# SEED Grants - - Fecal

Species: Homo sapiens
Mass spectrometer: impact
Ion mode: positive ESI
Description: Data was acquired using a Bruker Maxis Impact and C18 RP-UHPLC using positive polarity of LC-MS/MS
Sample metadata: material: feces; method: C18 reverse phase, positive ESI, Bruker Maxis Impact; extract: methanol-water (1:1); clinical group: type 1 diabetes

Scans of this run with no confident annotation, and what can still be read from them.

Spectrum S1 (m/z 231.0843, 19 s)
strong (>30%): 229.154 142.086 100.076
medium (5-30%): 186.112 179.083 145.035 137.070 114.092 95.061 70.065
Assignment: Small ions: 70.065 C4H8N+.

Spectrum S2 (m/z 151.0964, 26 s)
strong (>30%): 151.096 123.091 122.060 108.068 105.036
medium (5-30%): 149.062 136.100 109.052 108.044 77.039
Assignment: Ion formula C6H15O4+; adduct and structure open. This scan alone may not settle the call.

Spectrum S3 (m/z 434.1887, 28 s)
strong (>30%): 434.187 [precursor] 337.104 [C16H21N2O2S2+ loss of CH11N3O2] 169.097 [C8H13N2O2+]
medium (5-30%): 392.178 [C15H30N5O3S2+ loss of C2H2O] 323.156 272.146 257.199 [C12H25N4O2+] 235.057 201.070 127.085 [C6H11N2O+]
Assignment: Likely formula C17H31N5O4S2 ([M+H]+, ion C17H32N5O4S2+). This scan alone may not settle the call.

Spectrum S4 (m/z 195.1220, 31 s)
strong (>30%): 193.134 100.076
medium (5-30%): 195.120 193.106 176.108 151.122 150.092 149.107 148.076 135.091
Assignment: Not annotated.

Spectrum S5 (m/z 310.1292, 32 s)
strong (>30%): 213.124 120.081 [C8H10N+] 100.075 [C5H10NO+] 70.065 [C4H8N+]
medium (5-30%): 308.160 166.087 [C9H12NO2+] 149.108 132.081 [C9H10N+] 116.071 [C5H10NO2+] 98.060 [C5H8NO+]
Assignment: Likely formula C15H19NO6 ([M+H]+, ion C15H20NO6+). Likely class: Carboxylic acids and derivatives. This scan alone may not settle the call.

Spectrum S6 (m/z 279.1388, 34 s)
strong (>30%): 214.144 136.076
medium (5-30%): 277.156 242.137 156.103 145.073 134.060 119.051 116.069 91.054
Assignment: Small ions: 116.069 C5H10NO2+.

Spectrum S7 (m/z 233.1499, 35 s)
strong (>30%): 86.096 [C5H12N+] 74.061 [C3H8NO+]
medium (5-30%): 231.146 231.115 215.089 189.103 187.087 159.093 132.102 [C6H14NO2+] 100.076 [C5H10NO+]
Assignment: Best ion formula, uncertain: C10H21N2O4+. Likely class: Carboxylic acids and derivatives.

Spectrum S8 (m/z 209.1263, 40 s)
strong (>30%): 207.149 149.060 105.033 [C7H5O+]
medium (5-30%): 207.112 174.985 162.055 149.108 [C9H13N2+ loss of H5NaO2] 146.062 136.099 135.090
Assignment: [M+Na]+ of C9H18N2O2; best candidate, uncertain: N-(5-acetamidopentyl)acetamide, CC(=O)NCCCCCNC(C)=O. Likely class: Carboxylic acids and derivatives. This ion alone may not settle the call.

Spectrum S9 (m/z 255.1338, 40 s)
strong (>30%): 148.112 [C10H14N+]
medium (5-30%): 253.152 234.952 191.118 [C11H15N2O+ loss of CH2O2 + H2O] 175.123 [C11H15N2+ loss of CH4O4] 164.108 [C10H14NO+ loss of C2H5NO3] 158.095 [C11H12N+ loss of CH7NO4] 157.082 120.080 [C8H10N+] 84.080 [C5H10N+]
Assignment: Best ion formula, uncertain: C12H19N2O4+. This scan alone may not settle the call.

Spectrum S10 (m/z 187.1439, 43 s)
strong (>30%): 128.107 [C7H14NO+ loss of C2H5NO] 86.097 [C5H12N+]
medium (5-30%): 145.134 [C7H17N2O+ loss of C2H2O] 144.081 143.072 126.090 [C7H12NO+ loss of C2H7NO] 118.064 115.054 98.059 [C5H8NO+ loss of C4H11NO] 84.959
Assignment: [M+H]+ of C9H18N2O2; best candidate, uncertain: N-(5-acetamidopentyl)acetamide, CC(=O)NCCCCCNC(C)=O. Likely class: Carboxylic acids and derivatives.
Chance of each structure for C9H18N2O2 [M+H]+: N-(5-acetamidopentyl)acetamide, CC(=O)NCCCCCNC(C)=O 63%; not listed 37%

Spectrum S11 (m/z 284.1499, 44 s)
strong (>30%): 266.139 [C14H20NO4+ loss of H2O] 105.069 [C8H9+]
medium (5-30%): 282.173 267.143 248.127 [C14H18NO3+ loss of 2 H2O] 191.116 149.105 134.096 [C9H12N+] 106.073 103.055 [C8H7+]
Assignment: Tentatively 3,4,5,6-tetrahydroxy-2-(2-phenylethylamino)hexanal, O=CC(NCCc1ccccc1)C(O)C(O)C(O)CO or a related isomer (C14H21NO5, [M+H]+).
Chance of each structure for C14H21NO5 [M+H]+: 3,4,5,6-tetrahydroxy-2-(2-phenylethylamino)hexanal, O=CC(NCCc1ccccc1)C(O)C(O)C(O)CO 10%; OCC1OC(O)C(NCCc2ccccc2)C(O)C1O (in silico) 4%; not listed 86%

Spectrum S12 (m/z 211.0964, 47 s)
strong (>30%): 149.060 [C9H9O2+ loss of C2H6O2] 105.033 [C7H5O+]
medium (5-30%): 209.130 149.108 135.081 [C9H11O+ loss of C2H4O3] 95.048 [C6H7O+]
weak (<5%): 174.989 166.087 126.055 121.079
Assignment: Likely formula C11H14O4 ([M+H]+, ion C11H15O4+).
Chance of each structure for C11H14O4 [M+H]+: 2-(2-Hydroxyethoxy)ethyl benzoate, O=C(OCCOCCO)c1ccccc1 40%; 2-(1-hydroxyethoxy)ethyl benzoate, CC(O)OCCOC(=O)c1ccccc1 5%; 2-(methoxymethoxy)ethyl benzoate, COCOCCOC(=O)c1ccccc1 5%; 2,2-dimethoxyethyl benzoate, COC(COC(=O)c1ccccc1)OC 3%; not listed 47%

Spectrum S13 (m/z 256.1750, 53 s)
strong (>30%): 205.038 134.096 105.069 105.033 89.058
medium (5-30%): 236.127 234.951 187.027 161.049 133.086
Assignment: Best ion formula, uncertain: C10H26NO6+. This scan alone may not settle the call.

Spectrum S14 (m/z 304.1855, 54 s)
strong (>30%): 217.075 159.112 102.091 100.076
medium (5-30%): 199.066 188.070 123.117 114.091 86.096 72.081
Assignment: Small ions: 86.096 C5H12N+, 72.081 C4H10N+. Possible markers: 86.096 (leucine or isoleucine immonium).

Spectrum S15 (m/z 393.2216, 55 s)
strong (>30%): 309.180 [C16H25N2O4+ loss of CH8O4] 233.078 [C8H13N2O6+] 230.138 [C11H20NO4+] 216.122 [C10H18NO4+] 164.108 [C10H14NO+]
medium (5-30%): 357.201 [C17H29N2O6+ loss of 2 H2O] 307.165 [C16H23N2O4+ loss of CH10O4] 212.126 [C11H18NO3+] 196.060 [C9H10NO4+] 151.039 [C8H7O3+]
Assignment: Best ion formula, uncertain: C17H33N2O8+. This scan alone may not settle the call.

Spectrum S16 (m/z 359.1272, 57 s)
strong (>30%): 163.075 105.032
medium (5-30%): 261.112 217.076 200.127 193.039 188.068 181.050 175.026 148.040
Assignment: Unknown.

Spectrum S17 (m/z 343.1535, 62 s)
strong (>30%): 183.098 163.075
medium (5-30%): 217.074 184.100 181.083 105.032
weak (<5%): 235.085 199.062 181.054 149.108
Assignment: Best ion formula, uncertain: C20H23O5+. Much of the strong signal is not assigned to this ion.

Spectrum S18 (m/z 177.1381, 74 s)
strong (>30%): 177.138 [precursor]
medium (5-30%): 174.975 149.106 [C9H13N2+ loss of C2H4] 136.097 135.091 [C8H11N2+ loss of C3H6]
weak (<5%): 175.125 162.114 158.971 147.070 97.006
Assignment: Likely formula C11H16N2 ([M+H]+, ion C11H17N2+).

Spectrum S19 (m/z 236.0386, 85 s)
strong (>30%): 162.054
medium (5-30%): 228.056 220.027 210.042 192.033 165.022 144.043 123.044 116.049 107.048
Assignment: Formula candidates: C11H10NO3S+ 0.48.

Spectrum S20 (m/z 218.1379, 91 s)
strong (>30%): 144.080 99.043 [C5H7O2+]
medium (5-30%): 215.021 183.102 [C10H15O3+ loss of H2O + NH3] 162.055 155.106 [C9H15O2+ loss of CH5NO2] 141.089 [C8H13O2+ loss of C2H7NO2] 125.059 [C7H9O2+ loss of C3H11NO2] 107.049 [C7H7O+] 105.034 [C7H5O+]
Assignment: Ion formula C10H20NO4+; adduct and structure open.

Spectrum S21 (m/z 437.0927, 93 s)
strong (>30%): 282.028 230.042 162.055 [C9H8NO2+]
medium (5-30%): 337.104 264.016 234.083 233.076 231.044 225.109 139.038
Assignment: Best ion formula, uncertain: C20H18N2NaO8+.

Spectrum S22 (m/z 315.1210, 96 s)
strong (>30%): 149.059 [C9H9O2+] 105.033 [C7H5O+]
medium (5-30%): 282.029 216.121 162.054 159.065 [C7H11O4+] 150.063
weak (<5%): 217.125 176.091 86.096
Assignment: [M+H]+ of C18H18O5; best candidate, uncertain: Diethylene glycol dibenzoate, O=C(OCCOCCOC(=O)c1ccccc1)c1ccccc1. This scan alone may not settle the call.
Chance of each structure for C18H18O5 [M+H]+: Diethylene glycol dibenzoate, O=C(OCCOCCOC(=O)c1ccccc1)c1ccccc1 62%; not listed 38%

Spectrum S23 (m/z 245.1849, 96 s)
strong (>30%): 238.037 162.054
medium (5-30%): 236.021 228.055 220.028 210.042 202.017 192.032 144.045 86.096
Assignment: Best ion formula, uncertain: C12H25N2O3+. This scan alone may not settle the call. Much of the strong signal is not assigned to this ion.

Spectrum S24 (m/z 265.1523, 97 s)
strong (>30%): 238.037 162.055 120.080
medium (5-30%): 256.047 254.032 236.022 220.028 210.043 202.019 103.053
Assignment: Ion formula C14H21N2O3+; adduct and structure open. This scan alone may not settle the call. Much of the strong signal is not assigned to this ion.

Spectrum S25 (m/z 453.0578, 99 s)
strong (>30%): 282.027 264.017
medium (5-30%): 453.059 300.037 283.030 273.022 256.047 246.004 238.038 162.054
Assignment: Formula candidates: C18H17N2O10S+ 0.09.

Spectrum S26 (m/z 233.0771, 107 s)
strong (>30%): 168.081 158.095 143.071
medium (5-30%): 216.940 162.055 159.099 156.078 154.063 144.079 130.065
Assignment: Formula candidates: C12H13N2OS+ 0.17.

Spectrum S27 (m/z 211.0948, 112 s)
strong (>30%): 193.131 149.059 [C9H9O2+ loss of C2H6O2] 105.033 [C7H5O+]
medium (5-30%): 176.981 165.136 163.057 96.067 95.060 84.958 77.038 [C6H5+]
Assignment: [M+H]+ of C11H14O4; best candidate, uncertain: 2-(2-Hydroxyethoxy)ethyl benzoate, O=C(OCCOCCO)c1ccccc1. Likely class: Benzene and substituted derivatives. This scan alone may not settle the call.
Chance of each structure for C11H14O4 [M+H]+: 2-(2-Hydroxyethoxy)ethyl benzoate, O=C(OCCOCCO)c1ccccc1 66%; not listed 34%

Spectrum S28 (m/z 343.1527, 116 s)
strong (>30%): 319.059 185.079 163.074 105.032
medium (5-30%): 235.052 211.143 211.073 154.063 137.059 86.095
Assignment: Small ions: 86.095 C5H12N+. Possible markers: 86.095 (leucine or isoleucine immonium).

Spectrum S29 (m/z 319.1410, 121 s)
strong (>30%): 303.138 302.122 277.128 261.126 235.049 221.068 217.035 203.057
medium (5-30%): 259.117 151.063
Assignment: Losses from the precursor: C2H2O to 277.128, C2H4O2 to 259.117.

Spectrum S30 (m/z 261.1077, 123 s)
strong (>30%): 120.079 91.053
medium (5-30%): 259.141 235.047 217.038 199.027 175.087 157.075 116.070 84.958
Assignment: Small ions: 116.070 C5H10NO2+. Formula candidates: C10H17N2O6+ 0.14.

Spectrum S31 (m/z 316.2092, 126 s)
strong (>30%): 149.059 [C9H9O2+] 105.033 [C7H5O+]
medium (5-30%): 316.208 [precursor] 221.069 203.058 150.062 123.116 [C9H15+] 102.090
weak (<5%): 261.129 173.130
Assignment: Best ion formula, uncertain: C16H30NO5+.

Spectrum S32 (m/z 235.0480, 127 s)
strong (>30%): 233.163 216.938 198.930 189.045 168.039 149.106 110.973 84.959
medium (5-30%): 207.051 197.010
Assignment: Losses from the precursor: CO to 207.051.

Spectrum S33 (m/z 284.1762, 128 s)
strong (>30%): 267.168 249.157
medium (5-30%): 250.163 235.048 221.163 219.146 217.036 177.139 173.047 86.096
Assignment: Small ions: 86.096 C5H12N+.

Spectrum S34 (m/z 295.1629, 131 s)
strong (>30%): 136.075 [C8H10NO+]
medium (5-30%): 287.044 269.034 253.030 215.020 197.010 179.000 174.983 164.143 [C11H18N+] 119.048 [C8H7O+]
Assignment: Likely H-Tyr-Leu-OH, CC(C)CC(NC(=O)C(N)Cc1ccc(O)cc1)C(=O)O or a close isomer (C15H22N2O4, [M+H]+). Likely class: Carboxylic acids and derivatives. This scan alone may not settle the call.
Chance of each structure for C15H22N2O4 [M+H]+: H-Tyr-Leu-OH, CC(C)CC(NC(=O)C(N)Cc1ccc(O)cc1)C(=O)O 33%; H-Tyr-Ile-OH, CCC(C)C(NC(=O)C(N)Cc1ccc(O)cc1)C(=O)O 8%; not listed 59%
